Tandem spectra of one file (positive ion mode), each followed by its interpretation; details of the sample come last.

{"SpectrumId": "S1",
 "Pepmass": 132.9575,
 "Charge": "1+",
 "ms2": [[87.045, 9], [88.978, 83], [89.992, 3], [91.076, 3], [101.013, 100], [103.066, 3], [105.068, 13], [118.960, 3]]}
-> Reads as inorganic or metal-containing ion. A better scan would help confirm this. Observed at 823 s.

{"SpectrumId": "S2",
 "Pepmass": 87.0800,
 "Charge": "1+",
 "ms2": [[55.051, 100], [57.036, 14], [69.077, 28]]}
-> Best ion formula, uncertain: C5H11O+. A better scan would help confirm this. Much of the strong signal is not assigned to this ion. Observed at 824 s.

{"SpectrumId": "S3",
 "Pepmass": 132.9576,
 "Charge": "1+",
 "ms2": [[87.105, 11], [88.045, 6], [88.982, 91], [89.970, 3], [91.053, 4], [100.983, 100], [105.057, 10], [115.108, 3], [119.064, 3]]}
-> Reads as inorganic or metal-containing ion. A better scan would help confirm this. Observed at 824 s.

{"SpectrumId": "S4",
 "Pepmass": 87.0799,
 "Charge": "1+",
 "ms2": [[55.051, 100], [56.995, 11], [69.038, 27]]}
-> Best ion formula, uncertain: C5H11O+. Much of the strong signal is not assigned to this ion. Observed at 825 s.

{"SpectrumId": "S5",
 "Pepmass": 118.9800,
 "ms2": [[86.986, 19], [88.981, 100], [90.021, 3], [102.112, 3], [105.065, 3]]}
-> Reads as inorganic or metal-containing ion. Observed at 825 s.

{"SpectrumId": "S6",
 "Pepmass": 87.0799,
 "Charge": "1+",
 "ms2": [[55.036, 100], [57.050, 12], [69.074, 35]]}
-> Best ion formula, uncertain: C5H11O+. A better scan would help confirm this. Much of the strong signal is not assigned to this ion. Observed at 826 s.

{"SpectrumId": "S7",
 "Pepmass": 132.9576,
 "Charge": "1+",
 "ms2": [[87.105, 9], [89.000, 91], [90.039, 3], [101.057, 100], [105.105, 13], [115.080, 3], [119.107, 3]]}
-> Reads as inorganic or metal-containing ion. A better scan would help confirm this. Observed at 826 s.

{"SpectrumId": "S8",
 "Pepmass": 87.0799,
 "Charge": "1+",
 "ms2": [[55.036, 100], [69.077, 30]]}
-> Ion formula C5H11O+; adduct and structure open. A better scan would help confirm this. Much of the strong signal is not assigned to this ion. Observed at 827 s.

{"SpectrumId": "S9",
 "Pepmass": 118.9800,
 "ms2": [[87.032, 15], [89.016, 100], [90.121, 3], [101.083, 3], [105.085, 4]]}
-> Reads as inorganic or metal-containing ion. A better scan would help confirm this. Observed at 827 s.

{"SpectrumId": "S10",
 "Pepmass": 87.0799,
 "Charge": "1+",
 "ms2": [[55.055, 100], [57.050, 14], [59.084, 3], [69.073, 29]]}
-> Likely formula C5H10O ([M+H]+, ion C5H11O+). A better scan would help confirm this. Observed at 828 s.
Ranked candidates for C5H10O [M+H]+: 5% Pentanal, CCCCC=O | 4% 2-Pentanone, CCCC(C)=O | 4% Isovaleraldehyde, CC(C)CC=O | 87% other
Fragment ions: 55.055 C4H7+ loss of CH4O

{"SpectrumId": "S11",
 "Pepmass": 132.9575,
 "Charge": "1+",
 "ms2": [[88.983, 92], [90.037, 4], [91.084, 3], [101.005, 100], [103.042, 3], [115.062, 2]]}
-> Reads as inorganic or metal-containing ion. A better scan would help confirm this. Observed at 828 s.

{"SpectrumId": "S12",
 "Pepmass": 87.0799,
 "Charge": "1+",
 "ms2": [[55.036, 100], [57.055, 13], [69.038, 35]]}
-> Best ion formula, uncertain: C5H11O+. Much of the strong signal is not assigned to this ion. Observed at 829 s.

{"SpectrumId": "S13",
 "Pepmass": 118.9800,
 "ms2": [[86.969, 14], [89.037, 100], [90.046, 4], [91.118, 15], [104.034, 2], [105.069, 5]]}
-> Reads as inorganic or metal-containing ion. A better scan would help confirm this. Observed at 829 s.

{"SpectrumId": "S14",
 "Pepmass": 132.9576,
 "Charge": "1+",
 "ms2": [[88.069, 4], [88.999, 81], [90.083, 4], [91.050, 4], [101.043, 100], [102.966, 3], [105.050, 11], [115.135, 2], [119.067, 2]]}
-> Reads as inorganic or metal-containing ion. A better scan would help confirm this. Observed at 829 s.

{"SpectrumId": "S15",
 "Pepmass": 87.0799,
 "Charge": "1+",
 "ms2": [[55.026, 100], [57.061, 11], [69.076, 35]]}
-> Ion formula C5H11O+; adduct and structure open. A better scan would help confirm this. Much of the strong signal is not assigned to this ion. Observed at 831 s.

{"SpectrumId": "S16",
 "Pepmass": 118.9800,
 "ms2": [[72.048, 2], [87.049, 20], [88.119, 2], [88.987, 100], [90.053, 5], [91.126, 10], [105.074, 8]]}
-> Reads as inorganic or metal-containing ion. A better scan would help confirm this. Observed at 831 s.

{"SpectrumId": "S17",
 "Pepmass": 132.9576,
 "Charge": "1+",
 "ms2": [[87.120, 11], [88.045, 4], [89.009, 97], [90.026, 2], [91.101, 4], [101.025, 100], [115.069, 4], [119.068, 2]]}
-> Reads as inorganic or metal-containing ion. A better scan would help confirm this. Observed at 831 s.

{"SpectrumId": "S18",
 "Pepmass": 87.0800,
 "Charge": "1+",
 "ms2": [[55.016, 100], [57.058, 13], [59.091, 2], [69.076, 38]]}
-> Best ion formula, uncertain: C5H11O+. A better scan would help confirm this. Much of the strong signal is not assigned to this ion. Observed at 832 s.

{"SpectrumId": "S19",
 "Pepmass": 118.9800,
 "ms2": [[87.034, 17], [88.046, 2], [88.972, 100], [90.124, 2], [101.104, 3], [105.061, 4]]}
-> Reads as inorganic or metal-containing ion. A better scan would help confirm this. Observed at 832 s.

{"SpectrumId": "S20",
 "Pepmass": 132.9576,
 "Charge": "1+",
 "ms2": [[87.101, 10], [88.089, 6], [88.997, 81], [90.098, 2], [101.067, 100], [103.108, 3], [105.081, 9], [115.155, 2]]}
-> Reads as inorganic or metal-containing ion. A better scan would help confirm this. Observed at 832 s.

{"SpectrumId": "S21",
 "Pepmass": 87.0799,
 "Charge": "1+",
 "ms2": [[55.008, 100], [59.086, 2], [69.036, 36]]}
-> Best ion formula, uncertain: C5H11O+. A better scan would help confirm this. Much of the strong signal is not assigned to this ion. Observed at 833 s.

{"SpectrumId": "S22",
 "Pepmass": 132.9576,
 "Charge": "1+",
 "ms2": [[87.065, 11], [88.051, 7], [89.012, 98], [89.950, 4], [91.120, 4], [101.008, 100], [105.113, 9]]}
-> Reads as inorganic or metal-containing ion. A better scan would help confirm this. Observed at 833 s.

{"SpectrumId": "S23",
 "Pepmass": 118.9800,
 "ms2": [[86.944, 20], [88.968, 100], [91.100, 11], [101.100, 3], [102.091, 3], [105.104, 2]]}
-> Reads as inorganic or metal-containing ion. A better scan would help confirm this. Observed at 834 s.

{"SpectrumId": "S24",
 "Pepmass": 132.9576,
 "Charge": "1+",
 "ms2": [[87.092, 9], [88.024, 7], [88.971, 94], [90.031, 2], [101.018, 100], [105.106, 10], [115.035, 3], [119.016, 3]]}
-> Reads as inorganic or metal-containing ion. A better scan would help confirm this. Observed at 834 s.

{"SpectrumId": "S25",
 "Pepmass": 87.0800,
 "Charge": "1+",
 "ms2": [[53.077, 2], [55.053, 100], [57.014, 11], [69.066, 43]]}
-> Best ion formula, uncertain: C5H11O+. Observed at 835 s.
Ranked candidates for C5H10O [M+H]+: 36% 2-Pentanone, CCCC(C)=O | 64% other
Fragment ions: 55.053 C4H7+ loss of CH4O

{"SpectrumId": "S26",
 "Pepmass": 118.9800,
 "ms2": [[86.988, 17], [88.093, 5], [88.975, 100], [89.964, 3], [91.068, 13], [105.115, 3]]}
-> Reads as inorganic or metal-containing ion. Observed at 835 s.

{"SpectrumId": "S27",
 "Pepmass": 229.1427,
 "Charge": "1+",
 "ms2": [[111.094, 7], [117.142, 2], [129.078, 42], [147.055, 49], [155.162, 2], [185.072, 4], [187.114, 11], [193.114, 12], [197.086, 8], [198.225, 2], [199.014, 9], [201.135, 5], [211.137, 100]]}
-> Best ion formula, uncertain: C12H21O4+. A better scan would help confirm this. Much of the strong signal is not assigned to this ion. Observed at 835 s.

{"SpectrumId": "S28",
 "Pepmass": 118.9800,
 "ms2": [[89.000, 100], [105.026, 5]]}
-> Reads as inorganic or metal-containing ion. A better scan would help confirm this. Observed at 836 s.

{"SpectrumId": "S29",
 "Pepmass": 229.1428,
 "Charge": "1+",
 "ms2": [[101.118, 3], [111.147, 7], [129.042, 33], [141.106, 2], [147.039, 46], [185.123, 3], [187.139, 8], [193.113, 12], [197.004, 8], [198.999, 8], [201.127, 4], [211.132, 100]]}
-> Likely formula C12H20O4 ([M+H]+, ion C12H21O4+). A better scan would help confirm this. Observed at 836 s.
Fragment ions: 211.132 C12H19O3+ loss of H2O

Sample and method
Organism or sample type: Homo sapiens
MS platform: LTQ Orbitrap Velos (Thermo Scientific)
Study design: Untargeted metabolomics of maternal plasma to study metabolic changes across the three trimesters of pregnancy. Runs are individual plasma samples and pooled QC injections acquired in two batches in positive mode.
This injection: material: maternal plasma
Study: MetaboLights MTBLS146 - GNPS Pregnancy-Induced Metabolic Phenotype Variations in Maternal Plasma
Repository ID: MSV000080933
